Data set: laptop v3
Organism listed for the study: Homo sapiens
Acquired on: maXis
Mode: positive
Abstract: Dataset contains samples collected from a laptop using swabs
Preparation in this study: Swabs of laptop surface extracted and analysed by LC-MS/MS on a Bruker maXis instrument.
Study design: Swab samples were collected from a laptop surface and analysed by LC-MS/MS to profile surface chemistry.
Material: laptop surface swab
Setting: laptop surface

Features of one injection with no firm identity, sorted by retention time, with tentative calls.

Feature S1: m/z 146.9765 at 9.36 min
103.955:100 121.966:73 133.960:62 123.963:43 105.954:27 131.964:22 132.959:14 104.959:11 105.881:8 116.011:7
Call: Likely inorganic or metal-containing ion.

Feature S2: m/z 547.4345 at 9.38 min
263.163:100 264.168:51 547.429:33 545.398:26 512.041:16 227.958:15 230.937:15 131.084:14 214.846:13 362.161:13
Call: Tentative composition C34H59O5+. Some main peaks are unassigned, so the spectrum may be mixed.

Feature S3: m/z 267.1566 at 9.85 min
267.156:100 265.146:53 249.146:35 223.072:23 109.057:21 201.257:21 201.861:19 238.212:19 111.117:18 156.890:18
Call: Mass differences fit H2O to 249.146. Low-mass fragments fit 111.117 C8H15+.
